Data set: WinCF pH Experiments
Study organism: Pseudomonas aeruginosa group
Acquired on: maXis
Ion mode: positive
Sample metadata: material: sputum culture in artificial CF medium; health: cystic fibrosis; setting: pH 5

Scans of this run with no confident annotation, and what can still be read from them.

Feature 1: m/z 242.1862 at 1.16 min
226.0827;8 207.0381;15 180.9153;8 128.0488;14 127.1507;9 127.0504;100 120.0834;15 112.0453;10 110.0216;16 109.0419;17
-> Tentative composition C12H24N3O2+.
Fragment ions: m/z 128.0488 C9H6N+ | m/z 127.0504 C5H7N2O2+

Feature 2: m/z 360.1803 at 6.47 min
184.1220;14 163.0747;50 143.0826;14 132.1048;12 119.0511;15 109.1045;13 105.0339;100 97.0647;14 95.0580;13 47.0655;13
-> Likely formula C20H25NO5 ([M+H]+, ion C20H26NO5+). Some main peaks are unassigned, so the spectrum may be mixed.

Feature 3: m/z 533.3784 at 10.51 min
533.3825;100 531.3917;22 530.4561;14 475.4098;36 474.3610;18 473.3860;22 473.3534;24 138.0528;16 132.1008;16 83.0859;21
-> Low-mass fragments fit 83.0859 C6H11+.

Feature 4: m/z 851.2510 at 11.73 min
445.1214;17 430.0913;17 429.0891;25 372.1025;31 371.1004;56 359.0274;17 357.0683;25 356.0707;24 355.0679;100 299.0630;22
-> Likely siloxane background ion.

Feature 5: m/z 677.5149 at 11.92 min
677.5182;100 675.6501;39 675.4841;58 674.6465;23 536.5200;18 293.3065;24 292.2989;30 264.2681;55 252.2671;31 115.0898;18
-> Not annotated.
